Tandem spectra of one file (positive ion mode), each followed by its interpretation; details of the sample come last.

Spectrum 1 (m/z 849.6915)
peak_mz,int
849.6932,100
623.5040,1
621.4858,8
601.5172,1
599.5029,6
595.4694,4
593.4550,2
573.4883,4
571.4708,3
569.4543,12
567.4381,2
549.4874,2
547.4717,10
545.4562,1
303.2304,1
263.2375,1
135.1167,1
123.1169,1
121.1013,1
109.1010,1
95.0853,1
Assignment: Tentative composition C53H94NaO6+. Retention time: 1602 s.
Peaks:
  95.0853 C7H11+
  109.1010 C8H13+
  121.1013 C9H13+
  123.1169 C9H15+
  135.1167 C10H15+
  263.2375 C18H31O+
  545.4562 C35H61O4+
  547.4717 C35H63O4+
  549.4874 C35H65O4+
  573.4883 C37H65O4+
  593.4550 C37H62NaO4+
  599.5029 C39H67O4+
  621.4858 C39H66NaO4+
  623.5040 C41H67O4+
  849.6932 precursor

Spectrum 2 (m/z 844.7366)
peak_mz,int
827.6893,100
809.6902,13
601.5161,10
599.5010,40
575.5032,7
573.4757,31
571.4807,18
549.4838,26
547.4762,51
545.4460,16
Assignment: The ion is C53H98NO6+. Retention time: 1604 s.

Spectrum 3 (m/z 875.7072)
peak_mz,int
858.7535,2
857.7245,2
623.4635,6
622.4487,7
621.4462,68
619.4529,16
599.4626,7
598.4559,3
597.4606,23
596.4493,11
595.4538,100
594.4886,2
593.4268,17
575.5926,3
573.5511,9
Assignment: The ion is C55H96NaO6+. This scan alone may not settle the call. Retention time: 1605 s.

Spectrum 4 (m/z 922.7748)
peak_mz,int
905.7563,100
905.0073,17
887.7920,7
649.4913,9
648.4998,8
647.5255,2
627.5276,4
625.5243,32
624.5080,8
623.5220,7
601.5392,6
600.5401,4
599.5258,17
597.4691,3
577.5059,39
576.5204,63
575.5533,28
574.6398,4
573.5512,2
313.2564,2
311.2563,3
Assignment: Tentative composition C59H102NO6+. What was isolated is the M+2 isotope of that ion. Retention time: 1612 s.

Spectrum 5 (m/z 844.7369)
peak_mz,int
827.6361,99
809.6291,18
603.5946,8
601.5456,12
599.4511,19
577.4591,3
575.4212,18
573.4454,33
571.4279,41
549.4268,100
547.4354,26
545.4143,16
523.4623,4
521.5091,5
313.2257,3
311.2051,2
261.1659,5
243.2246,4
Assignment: Tentative composition C53H98NO6+. Some main peaks are unassigned, so the spectrum may be mixed. Retention time: 1613 s.

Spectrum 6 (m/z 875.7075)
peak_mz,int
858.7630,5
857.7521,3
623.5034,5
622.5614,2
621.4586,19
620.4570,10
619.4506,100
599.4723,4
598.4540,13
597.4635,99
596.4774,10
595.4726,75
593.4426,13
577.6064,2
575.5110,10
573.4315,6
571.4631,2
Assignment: Tentative composition C55H96NaO6+. This scan alone may not settle the call. Retention time: 1614 s.

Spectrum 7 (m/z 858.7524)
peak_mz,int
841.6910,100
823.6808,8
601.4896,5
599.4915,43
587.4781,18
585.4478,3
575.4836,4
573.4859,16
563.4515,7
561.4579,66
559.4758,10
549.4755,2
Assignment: The ion is C54H100NO6+. This scan alone may not settle the call. Some main peaks are unassigned, so the spectrum may be mixed. Retention time: 1616 s.

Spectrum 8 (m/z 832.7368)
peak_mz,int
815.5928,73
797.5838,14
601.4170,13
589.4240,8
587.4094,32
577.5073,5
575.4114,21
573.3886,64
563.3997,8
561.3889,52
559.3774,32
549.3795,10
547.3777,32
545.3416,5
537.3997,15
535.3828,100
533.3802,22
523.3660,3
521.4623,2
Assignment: The ion is C52H98NO6+. This scan alone may not settle the call. Some main peaks are unassigned, so the spectrum may be mixed. Retention time: 1616 s.

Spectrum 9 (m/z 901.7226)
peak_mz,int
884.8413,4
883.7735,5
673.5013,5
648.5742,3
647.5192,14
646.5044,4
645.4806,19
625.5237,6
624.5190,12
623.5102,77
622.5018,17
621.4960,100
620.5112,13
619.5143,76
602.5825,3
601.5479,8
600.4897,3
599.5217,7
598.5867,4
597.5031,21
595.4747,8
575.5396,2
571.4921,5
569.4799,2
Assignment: The ion is C57H98NaO6+. This scan alone may not settle the call. Retention time: 1616 s.

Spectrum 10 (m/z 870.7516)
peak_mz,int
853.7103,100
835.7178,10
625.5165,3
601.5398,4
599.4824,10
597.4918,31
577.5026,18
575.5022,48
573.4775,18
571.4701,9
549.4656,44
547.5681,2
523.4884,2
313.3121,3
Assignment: The ion is C55H100NO6+. Retention time: 1618 s.

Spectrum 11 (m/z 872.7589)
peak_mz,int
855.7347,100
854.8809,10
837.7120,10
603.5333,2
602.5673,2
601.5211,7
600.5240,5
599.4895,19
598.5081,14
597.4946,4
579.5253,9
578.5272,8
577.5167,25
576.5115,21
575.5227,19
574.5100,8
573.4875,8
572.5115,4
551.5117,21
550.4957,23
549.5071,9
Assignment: Tentative composition C55H100NO6+. What was isolated is the M+2 isotope of that ion. Retention time: 1618 s.

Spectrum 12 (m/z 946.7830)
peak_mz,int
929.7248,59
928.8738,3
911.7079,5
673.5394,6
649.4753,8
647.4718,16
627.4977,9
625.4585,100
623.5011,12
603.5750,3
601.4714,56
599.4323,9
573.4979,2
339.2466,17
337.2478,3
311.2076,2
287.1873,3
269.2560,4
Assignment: Tentative composition C61H104NO6+. Some main peaks are unassigned, so the spectrum may be mixed. Retention time: 1618 s.

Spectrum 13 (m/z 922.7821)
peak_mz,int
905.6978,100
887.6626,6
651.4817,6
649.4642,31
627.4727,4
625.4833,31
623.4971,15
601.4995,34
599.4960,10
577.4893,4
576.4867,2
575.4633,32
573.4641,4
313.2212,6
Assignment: The ion is C59H104NO6+. Some main peaks are unassigned, so the spectrum may be mixed. Retention time: 1620 s.

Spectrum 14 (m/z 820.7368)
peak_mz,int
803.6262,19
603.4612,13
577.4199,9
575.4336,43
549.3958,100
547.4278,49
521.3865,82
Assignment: The ion is C51H98NO6+. This scan alone may not settle the call. Some main peaks are unassigned, so the spectrum may be mixed. Retention time: 1622 s.

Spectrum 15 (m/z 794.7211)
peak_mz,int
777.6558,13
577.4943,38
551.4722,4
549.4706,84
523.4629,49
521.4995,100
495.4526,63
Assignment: Tentative composition C49H96NO6+. Retention time: 1623 s.

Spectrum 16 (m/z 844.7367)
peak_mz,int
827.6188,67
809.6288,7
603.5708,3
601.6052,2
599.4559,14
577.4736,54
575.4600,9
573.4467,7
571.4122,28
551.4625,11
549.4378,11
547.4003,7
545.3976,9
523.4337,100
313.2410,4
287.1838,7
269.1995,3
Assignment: Tentative composition C53H98NO6+. This scan alone may not settle the call. Retention time: 1623 s.

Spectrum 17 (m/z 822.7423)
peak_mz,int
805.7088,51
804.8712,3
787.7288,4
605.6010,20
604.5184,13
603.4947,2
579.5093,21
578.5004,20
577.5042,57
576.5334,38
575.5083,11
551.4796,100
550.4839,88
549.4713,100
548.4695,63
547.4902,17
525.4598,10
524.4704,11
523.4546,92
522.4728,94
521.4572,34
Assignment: Tentative composition C51H98NO6+. What was isolated is the M+2 isotope of that ion. Retention time: 1625 s.

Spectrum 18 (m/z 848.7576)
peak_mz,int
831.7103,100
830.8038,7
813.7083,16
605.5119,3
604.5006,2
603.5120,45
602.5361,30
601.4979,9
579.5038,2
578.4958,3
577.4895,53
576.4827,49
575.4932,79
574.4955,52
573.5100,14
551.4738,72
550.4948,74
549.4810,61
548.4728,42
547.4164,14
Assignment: Tentative composition C53H100NO6+. What was isolated is the M+2 isotope of that ion. Retention time: 1627 s.

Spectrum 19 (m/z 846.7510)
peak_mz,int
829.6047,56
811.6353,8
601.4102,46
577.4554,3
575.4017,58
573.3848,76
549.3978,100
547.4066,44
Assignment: Tentative composition C53H100NO6+. This scan alone may not settle the call. Some main peaks are unassigned, so the spectrum may be mixed. Retention time: 1629 s.

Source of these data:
Mass spectrometer: LTQ Velos ETD
Sample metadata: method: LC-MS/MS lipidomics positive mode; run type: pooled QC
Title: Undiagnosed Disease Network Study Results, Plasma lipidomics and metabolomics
